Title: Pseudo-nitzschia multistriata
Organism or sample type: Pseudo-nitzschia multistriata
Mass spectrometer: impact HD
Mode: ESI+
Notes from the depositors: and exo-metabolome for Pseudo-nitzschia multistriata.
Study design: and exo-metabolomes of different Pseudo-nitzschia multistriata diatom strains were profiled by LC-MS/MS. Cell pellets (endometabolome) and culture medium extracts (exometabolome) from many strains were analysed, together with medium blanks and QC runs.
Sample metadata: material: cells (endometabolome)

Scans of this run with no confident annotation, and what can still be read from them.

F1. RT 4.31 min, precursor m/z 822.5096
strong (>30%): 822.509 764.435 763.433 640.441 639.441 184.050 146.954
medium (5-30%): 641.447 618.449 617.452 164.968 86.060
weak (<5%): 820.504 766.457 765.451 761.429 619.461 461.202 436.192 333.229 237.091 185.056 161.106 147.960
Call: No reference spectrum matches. Formula: undetermined. Precursor loses C3H9N to 763.433. Fragments with one fitting formula: 86.060 C4H8NO+.

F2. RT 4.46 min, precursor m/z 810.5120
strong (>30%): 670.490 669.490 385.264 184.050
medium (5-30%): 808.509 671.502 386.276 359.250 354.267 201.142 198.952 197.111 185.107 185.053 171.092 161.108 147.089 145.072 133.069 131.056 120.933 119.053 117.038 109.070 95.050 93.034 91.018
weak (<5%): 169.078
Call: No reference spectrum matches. Formula: undetermined. Precursor loses C2H8NO4P to 669.490. Fragments with one fitting formula: 171.092 C11H11N2+, 93.034 C6H5O+.

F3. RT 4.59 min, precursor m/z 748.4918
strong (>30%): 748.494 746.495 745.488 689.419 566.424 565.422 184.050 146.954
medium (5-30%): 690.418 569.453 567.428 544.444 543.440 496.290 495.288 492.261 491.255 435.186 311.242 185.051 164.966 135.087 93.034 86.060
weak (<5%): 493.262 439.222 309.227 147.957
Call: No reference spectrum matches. Formula: undetermined. Fragments with one fitting formula: 93.034 C6H5O+, 86.060 C4H8NO+.

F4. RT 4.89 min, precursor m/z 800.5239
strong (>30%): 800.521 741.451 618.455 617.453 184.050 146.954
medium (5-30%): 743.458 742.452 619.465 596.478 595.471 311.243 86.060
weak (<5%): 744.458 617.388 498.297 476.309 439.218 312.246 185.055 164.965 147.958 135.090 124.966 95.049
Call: Best ion formula, uncertain: C44H76NNaO8P+.
Annotated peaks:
86.060 = C4H8NO+
800.521 = C44H76NNaO8P+ precursor

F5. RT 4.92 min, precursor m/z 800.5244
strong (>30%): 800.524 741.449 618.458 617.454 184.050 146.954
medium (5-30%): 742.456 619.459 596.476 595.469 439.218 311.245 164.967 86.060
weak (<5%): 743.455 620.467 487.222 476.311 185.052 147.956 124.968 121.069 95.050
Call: Best ion formula, uncertain: C44H76NNaO8P+.
Annotated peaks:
86.060 = C4H8NO+
487.222 = C25H37NaO6P+
741.449 = C41H67NaO8P+ (loss of C3H9N)
742.456 = C41H68NaO8P+•
800.524 = C44H76NNaO8P+ precursor

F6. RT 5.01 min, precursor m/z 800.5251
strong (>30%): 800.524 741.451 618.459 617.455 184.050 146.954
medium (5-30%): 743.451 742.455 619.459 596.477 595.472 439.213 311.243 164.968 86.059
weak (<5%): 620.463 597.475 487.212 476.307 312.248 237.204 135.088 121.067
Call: Best ion formula, uncertain: C44H76NNaO8P+.

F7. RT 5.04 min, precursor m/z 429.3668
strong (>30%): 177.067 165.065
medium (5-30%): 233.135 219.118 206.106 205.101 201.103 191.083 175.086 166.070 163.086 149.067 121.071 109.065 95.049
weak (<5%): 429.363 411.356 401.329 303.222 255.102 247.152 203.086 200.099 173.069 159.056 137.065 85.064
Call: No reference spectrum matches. Formula: undetermined. Fragments with one fitting formula: 165.065 C8H9N2O2+, 109.065 C7H9O+, 95.049 C6H7O+.

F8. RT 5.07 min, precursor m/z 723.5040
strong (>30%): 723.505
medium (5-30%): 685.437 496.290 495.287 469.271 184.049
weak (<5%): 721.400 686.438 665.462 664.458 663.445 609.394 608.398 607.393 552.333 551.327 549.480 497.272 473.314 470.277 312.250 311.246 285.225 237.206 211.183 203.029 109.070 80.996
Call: Best ion formula, uncertain: C39H72NaO10+. A better scan would help confirm this.

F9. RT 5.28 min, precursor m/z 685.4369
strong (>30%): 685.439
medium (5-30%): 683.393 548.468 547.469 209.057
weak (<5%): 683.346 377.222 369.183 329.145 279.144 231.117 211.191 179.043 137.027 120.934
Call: Composition C42H63NaO4P+; not identified further. This ion alone may not settle the call.

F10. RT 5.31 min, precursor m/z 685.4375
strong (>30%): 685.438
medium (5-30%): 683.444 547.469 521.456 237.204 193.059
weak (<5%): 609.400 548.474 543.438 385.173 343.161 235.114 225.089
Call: Best ion formula, uncertain: C42H63NaO4P+. This ion alone may not settle the call.

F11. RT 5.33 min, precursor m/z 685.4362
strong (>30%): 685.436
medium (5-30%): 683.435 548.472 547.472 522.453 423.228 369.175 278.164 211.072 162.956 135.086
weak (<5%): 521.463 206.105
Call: Composition C42H63NaO4P+; not identified further. This ion alone may not settle the call.

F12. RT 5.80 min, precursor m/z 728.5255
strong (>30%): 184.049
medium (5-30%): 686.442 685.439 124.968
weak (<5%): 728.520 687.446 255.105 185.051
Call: Best ion formula, uncertain: C40H75NO8P+. This ion alone may not settle the call.

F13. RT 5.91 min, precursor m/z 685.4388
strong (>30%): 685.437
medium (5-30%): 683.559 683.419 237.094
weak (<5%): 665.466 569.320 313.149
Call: Composition C42H63NaO4P+; not identified further. This ion alone may not settle the call.

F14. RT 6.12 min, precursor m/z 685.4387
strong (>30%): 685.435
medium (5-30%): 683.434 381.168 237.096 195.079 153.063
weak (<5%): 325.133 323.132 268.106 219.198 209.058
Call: Best ion formula, uncertain: C42H63NaO4P+. This ion alone may not settle the call.

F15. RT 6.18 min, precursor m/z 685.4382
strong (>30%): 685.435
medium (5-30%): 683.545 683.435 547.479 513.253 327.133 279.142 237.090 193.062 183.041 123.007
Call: Composition C42H63NaO4P+; not identified further. This ion alone may not settle the call.
